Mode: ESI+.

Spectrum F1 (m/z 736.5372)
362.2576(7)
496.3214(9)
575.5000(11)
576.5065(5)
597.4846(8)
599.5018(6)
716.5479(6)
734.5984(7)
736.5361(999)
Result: Tentatively the lipid HexCer 34:2;O3 (C40H75NO9, [M+Na]+). This ion alone may not settle the call. (p = 0.69). Eluted at 6.9 min.

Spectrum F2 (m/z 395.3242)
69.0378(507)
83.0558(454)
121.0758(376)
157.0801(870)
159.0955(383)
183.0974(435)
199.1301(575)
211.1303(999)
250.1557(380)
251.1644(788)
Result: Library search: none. Formula: undetermined. Fragments with one fitting formula: 121.0758 C7H9N2+. Eluted at 5.9 min.

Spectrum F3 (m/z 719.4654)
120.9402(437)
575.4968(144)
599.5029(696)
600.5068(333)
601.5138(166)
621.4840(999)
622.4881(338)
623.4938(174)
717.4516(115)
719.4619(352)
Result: Ion formula probably C39H69NaO8P+. (p = 0.51). Eluted at 6.4 min.

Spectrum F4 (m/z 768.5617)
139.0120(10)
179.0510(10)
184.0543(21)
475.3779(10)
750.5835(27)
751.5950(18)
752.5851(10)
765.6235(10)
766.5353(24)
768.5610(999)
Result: Ion formula probably C43H78NO10+. A better scan would help confirm this. Eluted at 6.5 min.

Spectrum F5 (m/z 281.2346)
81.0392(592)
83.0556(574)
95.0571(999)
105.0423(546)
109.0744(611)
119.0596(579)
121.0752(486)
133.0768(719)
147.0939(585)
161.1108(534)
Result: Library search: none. Formula: undetermined. Fragments with one fitting formula: 121.0752 C7H9N2+. Eluted at 6.0 min.

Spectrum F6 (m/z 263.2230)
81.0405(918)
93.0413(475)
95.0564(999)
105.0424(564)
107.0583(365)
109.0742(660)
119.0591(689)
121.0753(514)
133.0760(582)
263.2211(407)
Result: Ion formula probably C14H31O4+. Possibly formed in the source. Much of the strong signal is not assigned to this ion. Eluted at 6.0 min.

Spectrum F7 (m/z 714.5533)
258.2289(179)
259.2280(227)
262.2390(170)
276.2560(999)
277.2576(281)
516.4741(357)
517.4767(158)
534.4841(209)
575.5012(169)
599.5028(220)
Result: Ion formula probably C40H76NO9+. Eluted at 6.9 min.

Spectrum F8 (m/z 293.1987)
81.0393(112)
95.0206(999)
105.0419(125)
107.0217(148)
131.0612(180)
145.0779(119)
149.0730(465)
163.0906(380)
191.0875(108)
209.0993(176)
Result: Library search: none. Formula: undetermined. Eluted at 5.6 min.

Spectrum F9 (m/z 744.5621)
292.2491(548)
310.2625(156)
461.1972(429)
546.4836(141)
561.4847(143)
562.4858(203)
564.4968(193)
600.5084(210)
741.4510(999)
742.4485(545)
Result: Ion formula probably C41H78NO10+. Much of the strong signal is not assigned to this ion. Eluted at 6.6 min.

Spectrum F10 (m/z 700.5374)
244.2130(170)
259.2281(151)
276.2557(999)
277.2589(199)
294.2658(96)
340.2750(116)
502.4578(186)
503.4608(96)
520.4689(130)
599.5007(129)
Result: Ion formula probably C39H74NO9+. Eluted at 6.7 min.

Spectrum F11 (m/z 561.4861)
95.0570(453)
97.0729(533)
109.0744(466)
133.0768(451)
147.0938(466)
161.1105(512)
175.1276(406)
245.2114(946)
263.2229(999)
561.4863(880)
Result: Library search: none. Formula: undetermined. Eluted at 6.0 min.

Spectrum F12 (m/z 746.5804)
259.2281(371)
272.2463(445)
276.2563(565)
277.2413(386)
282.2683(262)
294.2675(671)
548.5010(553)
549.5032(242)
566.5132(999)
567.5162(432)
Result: Tentatively the lipid HexCer 35:1;O4 (C41H79NO10, [M+H]+). (p = 0.51). Eluted at 6.5 min.

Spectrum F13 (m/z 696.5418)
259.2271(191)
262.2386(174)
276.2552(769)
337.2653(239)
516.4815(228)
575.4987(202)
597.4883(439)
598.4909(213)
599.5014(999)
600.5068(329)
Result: Ion formula probably C40H74NO8+. This ion alone may not settle the call. Eluted at 6.9 min.

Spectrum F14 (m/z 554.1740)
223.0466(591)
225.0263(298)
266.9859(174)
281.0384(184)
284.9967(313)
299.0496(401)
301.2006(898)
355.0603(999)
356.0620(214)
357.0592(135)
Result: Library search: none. Formula: undetermined. Eluted at 6.2 min.

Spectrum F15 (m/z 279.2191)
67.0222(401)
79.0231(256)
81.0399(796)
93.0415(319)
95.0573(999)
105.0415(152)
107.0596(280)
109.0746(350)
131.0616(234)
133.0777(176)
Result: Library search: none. Formula: undetermined. Fragments with one fitting formula: 107.0596 C6H7N2+. Eluted at 5.9 min.

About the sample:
Organism: Cortinarius alboviolaceus
Mass spectrometer: impact HD
Study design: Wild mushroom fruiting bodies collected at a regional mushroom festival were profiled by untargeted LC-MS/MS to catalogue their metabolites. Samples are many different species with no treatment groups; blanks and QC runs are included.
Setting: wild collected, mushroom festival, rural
Extract: methanol
Material: mushroom fruiting body tissue
Study: Mount Pisgah Mushrooms 2019 Samples
MassIVE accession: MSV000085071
